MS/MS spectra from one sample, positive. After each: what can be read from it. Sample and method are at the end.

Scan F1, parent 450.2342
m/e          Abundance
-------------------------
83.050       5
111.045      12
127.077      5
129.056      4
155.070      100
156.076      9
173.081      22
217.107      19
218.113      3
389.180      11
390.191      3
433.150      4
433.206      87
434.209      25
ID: Precursor loses NH3 to 433.206. Fragments: 433.206 C20H33O10+, 217.107 C10H17O5+, 173.081 C8H13O4+, 155.070 C8H11O3+. Likely 1,4,7,14,17,20-hexaoxacyclohexacosane-8,13,21,26-tetrone, O=C1CCCCC(=O)OCCOCCOC(=O)CCCCC(=O)OCCOCCO1 (C20H32O10, [M+NH4]+). Class: Carboxylic acids and derivatives. Estimated probability 0.74. RT = 616 s.
Chance of each structure for C20H32O10 [M+NH4]+: 1,4,7,14,17,20-hexaoxacyclohexacosane-8,13,21,26-tetrone, O=C1CCCCC(=O)OCCOCCOC(=O)CCCCC(=O)OCCOCCO1, p=74%; not listed, p=26%

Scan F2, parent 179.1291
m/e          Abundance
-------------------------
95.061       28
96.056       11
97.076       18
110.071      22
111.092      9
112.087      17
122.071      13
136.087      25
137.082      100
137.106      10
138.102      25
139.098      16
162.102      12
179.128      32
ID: Precursor loses NH3 to 162.102, C3H6 to 137.082. Composition C9H15N4+; not identified further. This scan alone may not settle the call. Estimated probability 0.97. RT = 617 s

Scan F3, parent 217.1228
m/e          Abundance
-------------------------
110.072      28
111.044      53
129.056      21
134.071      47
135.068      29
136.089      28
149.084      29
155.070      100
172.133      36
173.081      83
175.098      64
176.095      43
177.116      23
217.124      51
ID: Tentative composition C14H17O2+. The call may need more than this one scan. Some main peaks are unassigned, so the spectrum may be mixed. RT = 617 s

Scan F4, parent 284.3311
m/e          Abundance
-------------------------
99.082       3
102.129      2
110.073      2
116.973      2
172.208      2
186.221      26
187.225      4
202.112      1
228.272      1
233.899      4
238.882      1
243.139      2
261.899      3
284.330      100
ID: Tentative composition C19H42N+. This scan alone may not settle the call. Estimated probability 0.81. RT = 618 s

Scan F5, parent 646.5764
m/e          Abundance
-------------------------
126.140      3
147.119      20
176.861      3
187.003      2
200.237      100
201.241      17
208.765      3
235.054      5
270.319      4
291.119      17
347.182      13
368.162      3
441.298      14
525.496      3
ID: Tentative composition C41H76NO4+. This scan alone may not settle the call. Estimated probability 0.68. RT = 620 s

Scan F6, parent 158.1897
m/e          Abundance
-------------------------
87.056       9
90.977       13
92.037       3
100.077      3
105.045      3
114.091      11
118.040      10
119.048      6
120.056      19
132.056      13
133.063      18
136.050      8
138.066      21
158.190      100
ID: Unassigned. RT = 620 s

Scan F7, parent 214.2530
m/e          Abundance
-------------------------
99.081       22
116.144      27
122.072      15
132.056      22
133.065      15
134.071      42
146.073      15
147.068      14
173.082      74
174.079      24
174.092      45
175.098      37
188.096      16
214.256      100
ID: Tentative composition C14H32N+. Some main peaks are unassigned, so the spectrum may be mixed. RT = 622 s

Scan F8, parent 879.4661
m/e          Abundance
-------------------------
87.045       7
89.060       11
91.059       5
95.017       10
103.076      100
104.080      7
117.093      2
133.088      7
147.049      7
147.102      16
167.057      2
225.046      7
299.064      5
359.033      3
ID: Fragments with one fitting formula: 89.060 C4H9O2+, 87.045 C4H7O2+. RT = 622 s

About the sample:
Acquired on: Q Exactive
Study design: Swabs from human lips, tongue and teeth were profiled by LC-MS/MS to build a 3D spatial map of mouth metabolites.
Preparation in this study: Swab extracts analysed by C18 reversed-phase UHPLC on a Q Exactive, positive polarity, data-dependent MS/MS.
Run type: standard
Method: C18 RP-UHPLC, Q Exactive, positive mode
Data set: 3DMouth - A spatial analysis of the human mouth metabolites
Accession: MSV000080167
